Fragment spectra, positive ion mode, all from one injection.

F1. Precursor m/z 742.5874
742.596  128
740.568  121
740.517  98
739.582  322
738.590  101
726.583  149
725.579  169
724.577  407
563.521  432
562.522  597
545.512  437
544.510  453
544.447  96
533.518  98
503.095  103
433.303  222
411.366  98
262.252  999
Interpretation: Likely the lipid HexCer 36:2;O3 (C42H79NO9, [M+H]+). Observed at 391 s.
Peak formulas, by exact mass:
262.252 = C18H32N+
544.510 = C36H66NO2+
545.512 = C33H69O5+
562.522 = C36H68NO3+
563.521 = C40H67O+

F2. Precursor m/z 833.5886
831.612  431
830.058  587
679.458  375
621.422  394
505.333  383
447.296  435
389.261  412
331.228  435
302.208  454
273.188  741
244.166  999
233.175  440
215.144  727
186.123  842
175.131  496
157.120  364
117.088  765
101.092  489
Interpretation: Tentatively the lipid PC 40:7 (C48H82NO8P, [M+H]+). The selected precursor is its M+1 isotope peak. Observed at 391 s.

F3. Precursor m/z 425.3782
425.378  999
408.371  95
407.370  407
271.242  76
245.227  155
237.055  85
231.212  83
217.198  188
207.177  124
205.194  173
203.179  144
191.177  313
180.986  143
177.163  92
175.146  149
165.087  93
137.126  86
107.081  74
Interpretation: The ion is C30H49O+. Observed at 391 s.

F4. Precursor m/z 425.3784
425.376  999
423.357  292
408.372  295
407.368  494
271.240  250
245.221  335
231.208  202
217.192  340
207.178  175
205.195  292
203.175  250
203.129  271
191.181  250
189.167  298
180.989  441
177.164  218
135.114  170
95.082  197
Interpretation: The ion is C30H49O+. Observed at 392 s.

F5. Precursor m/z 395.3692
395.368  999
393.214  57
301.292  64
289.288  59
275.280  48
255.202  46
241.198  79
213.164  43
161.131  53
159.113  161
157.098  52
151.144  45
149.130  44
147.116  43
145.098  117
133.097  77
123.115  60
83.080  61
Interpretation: Best ion formula, uncertain: C29H47+. A better scan would help confirm this. Observed at 393 s.

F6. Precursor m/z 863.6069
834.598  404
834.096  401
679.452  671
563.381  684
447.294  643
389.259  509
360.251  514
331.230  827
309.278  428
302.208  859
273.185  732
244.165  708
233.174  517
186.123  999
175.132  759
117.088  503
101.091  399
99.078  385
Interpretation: Unassigned. Observed at 395 s.

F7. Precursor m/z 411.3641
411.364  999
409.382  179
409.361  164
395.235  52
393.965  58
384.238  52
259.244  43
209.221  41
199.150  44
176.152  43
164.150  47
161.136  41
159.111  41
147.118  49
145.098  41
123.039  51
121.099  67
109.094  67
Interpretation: Best ion formula, uncertain: C29H47O+. A better scan would help confirm this. Observed at 397 s.

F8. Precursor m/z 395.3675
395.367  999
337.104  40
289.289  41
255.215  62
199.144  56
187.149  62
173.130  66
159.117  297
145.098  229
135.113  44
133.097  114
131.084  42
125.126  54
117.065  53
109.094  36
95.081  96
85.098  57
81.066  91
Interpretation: Best ion formula, uncertain: C29H47+. Observed at 402 s.

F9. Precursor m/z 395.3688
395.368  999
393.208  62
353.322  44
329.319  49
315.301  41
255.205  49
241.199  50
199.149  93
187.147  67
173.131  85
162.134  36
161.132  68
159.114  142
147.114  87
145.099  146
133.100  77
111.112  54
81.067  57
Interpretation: Best ion formula, uncertain: C29H47+. A better scan would help confirm this. Observed at 403 s.

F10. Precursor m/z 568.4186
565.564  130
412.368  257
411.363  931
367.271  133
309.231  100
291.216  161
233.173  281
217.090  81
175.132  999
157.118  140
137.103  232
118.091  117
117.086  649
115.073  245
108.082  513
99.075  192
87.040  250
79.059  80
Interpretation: Fragments with one fitting formula: 108.082 C7H10N+. Observed at 405 s.

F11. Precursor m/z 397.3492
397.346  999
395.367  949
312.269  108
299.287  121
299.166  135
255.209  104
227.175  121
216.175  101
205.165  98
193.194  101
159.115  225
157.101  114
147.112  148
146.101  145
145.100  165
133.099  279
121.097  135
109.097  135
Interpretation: Best ion formula, uncertain: C28H45O+. A better scan would help confirm this. Observed at 408 s.

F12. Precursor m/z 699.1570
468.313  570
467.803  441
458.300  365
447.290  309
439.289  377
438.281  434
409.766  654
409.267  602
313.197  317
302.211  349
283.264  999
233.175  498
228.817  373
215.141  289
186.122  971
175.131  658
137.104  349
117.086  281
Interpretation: Not annotated. Observed at 409 s.

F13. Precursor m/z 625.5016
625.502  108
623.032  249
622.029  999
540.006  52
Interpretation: The ion is C35H70NaO7+. Another ion of the same compound would help confirm this. Some main peaks are unassigned, so the spectrum may be mixed. Observed at 416 s.

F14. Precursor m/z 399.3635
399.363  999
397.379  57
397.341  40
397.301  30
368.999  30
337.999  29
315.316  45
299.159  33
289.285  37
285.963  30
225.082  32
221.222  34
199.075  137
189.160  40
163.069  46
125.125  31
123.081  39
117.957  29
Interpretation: Best ion formula, uncertain: C28H47O+. A better scan would help confirm this. Observed at 419 s.

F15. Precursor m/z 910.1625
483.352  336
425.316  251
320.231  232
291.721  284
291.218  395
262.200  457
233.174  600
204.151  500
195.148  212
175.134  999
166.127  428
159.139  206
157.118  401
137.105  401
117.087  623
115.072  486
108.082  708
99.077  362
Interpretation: Fragments with one fitting formula: 159.139 C9H19O2+, 108.082 C7H10N+. Observed at 424 s.

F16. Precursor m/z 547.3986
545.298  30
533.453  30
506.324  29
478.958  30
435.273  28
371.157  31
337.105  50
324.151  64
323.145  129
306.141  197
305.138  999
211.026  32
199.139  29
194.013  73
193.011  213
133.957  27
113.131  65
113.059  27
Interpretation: C33H55O6+; most likely C33H54O6 as [M+H]+. No structure assigned. Class: Benzene and substituted derivatives. Observed at 432 s.
Peak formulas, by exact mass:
113.131 = C8H17+
193.011 = C9H5O5+
305.138 = C17H21O5+
323.145 = C17H23O6+
Structure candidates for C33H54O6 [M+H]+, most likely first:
Tris(2-ethylhexyl)trimellitate, CCCCC(CC)COC(=O)c1ccc(C(=O)OCC(CC)CCCC)c(C(=O)OCC(CC)CCCC)c1 (0.30)
trioctyl benzene-1,2,4-tricarboxylate, CCCCCCCCOC(=O)c1ccc(C(=O)OCCCCCCCC)c(C(=O)OCCCCCCCC)c1 (0.14)
tris(6-methylheptyl) benzene-1,2,4-tricarboxylate, CC(C)CCCCCOC(=O)c1ccc(C(=O)OCCCCCC(C)C)c(C(=O)OCCCCCC(C)C)c1 (0.09)
trioctan-2-yl benzene-1,2,4-tricarboxylate, CCCCCCC(C)OC(=O)c1ccc(C(=O)OC(C)CCCCCC)c(C(=O)OC(C)CCCCCC)c1 (0.04)
other (0.43)

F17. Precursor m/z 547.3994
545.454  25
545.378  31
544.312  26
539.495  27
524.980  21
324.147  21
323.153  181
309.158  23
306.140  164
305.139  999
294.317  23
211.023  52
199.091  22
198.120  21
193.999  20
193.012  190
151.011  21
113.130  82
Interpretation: Tentatively Tris(2-ethylhexyl)trimellitate, CCCCC(CC)COC(=O)c1ccc(C(=O)OCC(CC)CCCC)c(C(=O)OCC(CC)CCCC)c1 or a related isomer (C33H54O6, [M+H]+). A better scan would help confirm this. Observed at 432 s.
Peak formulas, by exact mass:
193.012 = C9H5O5+
211.023 = C9H7O6+
305.139 = C17H21O5+
Structure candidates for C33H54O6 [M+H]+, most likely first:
Tris(2-ethylhexyl)trimellitate, CCCCC(CC)COC(=O)c1ccc(C(=O)OCC(CC)CCCC)c(C(=O)OCC(CC)CCCC)c1 (0.35)
trioctyl benzene-1,2,4-tricarboxylate, CCCCCCCCOC(=O)c1ccc(C(=O)OCCCCCCCC)c(C(=O)OCCCCCCCC)c1 (0.16)
tris(2-methylheptyl) benzene-1,2,4-tricarboxylate, CCCCCC(C)COC(=O)c1ccc(C(=O)OCC(C)CCCCC)c(C(=O)OCC(C)CCCCC)c1 (0.09)
CCCCCC(C)COC(=O)c1ccc(C(=O)OCCC(C)CCCC)c(C(=O)OCCCCC(C)CC)c1 (0.03)
other (0.37)

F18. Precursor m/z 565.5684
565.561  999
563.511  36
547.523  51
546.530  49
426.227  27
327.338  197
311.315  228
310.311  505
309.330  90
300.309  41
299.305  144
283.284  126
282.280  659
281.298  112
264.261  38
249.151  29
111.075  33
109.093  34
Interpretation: Likely N-[2-(hexadecanoylamino)ethyl]octadecanamide, CCCCCCCCCCCCCCCCCC(=O)NCCNC(=O)CCCCCCCCCCCCCCC or a close isomer (C36H72N2O2, [M+H]+). Observed at 441 s.
Peak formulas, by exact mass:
282.280 = C18H36NO+
299.305 = C18H39N2O+
310.311 = C20H40NO+
327.338 = C20H43N2O+
565.561 = C36H73N2O2+ precursor
Structure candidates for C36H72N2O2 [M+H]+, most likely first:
N-[2-(hexadecanoylamino)ethyl]octadecanamide, CCCCCCCCCCCCCCCCCC(=O)NCCNC(=O)CCCCCCCCCCCCCCC (0.71)
other (0.29)

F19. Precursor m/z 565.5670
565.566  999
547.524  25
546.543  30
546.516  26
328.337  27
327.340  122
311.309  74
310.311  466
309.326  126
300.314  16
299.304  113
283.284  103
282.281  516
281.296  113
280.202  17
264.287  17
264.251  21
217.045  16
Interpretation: Likely N-[2-(hexadecanoylamino)ethyl]octadecanamide, CCCCCCCCCCCCCCCCCC(=O)NCCNC(=O)CCCCCCCCCCCCCCC or a close isomer (C36H72N2O2, [M+H]+). Observed at 442 s.
Peak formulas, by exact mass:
281.296 = C18H37N2+
282.281 = C18H36NO+
299.304 = C18H39N2O+
309.326 = C20H41N2+
310.311 = C20H40NO+
565.566 = C36H73N2O2+ precursor
Structure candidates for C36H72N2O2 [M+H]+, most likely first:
N-[2-(hexadecanoylamino)ethyl]octadecanamide, CCCCCCCCCCCCCCCCCC(=O)NCCNC(=O)CCCCCCCCCCCCCCC (0.72)
other (0.28)

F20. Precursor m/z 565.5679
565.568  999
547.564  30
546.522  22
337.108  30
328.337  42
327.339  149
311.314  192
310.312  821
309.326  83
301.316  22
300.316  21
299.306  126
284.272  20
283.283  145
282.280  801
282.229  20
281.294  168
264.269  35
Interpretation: Likely N-[2-(hexadecanoylamino)ethyl]octadecanamide, CCCCCCCCCCCCCCCCCC(=O)NCCNC(=O)CCCCCCCCCCCCCCC or a close isomer (C36H72N2O2, [M+H]+). Observed at 443 s.
Peak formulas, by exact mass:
264.269 = C18H34N+
281.294 = C18H37N2+
282.280 = C18H36NO+
299.306 = C18H39N2O+
309.326 = C20H41N2+
310.312 = C20H40NO+
327.339 = C20H43N2O+
565.568 = C36H73N2O2+ precursor
Structure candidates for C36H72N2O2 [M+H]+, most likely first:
N-[2-(hexadecanoylamino)ethyl]octadecanamide, CCCCCCCCCCCCCCCCCC(=O)NCCNC(=O)CCCCCCCCCCCCCCC (0.72)
other (0.28)

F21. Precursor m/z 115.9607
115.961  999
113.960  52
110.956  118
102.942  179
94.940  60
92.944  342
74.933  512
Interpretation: Reads as inorganic or metal-containing ion. Observed at 447 s.

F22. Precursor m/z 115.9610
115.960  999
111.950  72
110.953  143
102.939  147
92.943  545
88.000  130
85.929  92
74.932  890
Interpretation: Reads as inorganic or metal-containing ion. Observed at 448 s.

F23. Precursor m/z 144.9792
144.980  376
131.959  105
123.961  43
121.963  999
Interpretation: Reads as inorganic or metal-containing ion. A better scan would help confirm this. Observed at 448 s.

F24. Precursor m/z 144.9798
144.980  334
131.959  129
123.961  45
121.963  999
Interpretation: Reads as inorganic or metal-containing ion. A better scan would help confirm this. Observed at 449 s.

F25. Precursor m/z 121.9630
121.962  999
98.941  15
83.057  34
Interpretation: Reads as inorganic or metal-containing ion. A better scan would help confirm this. Observed at 449 s.

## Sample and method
Sample origin: Homo sapiens
MS platform: maXis
Material: skin
Clinical group: healthy
Study: DrugMetabolism
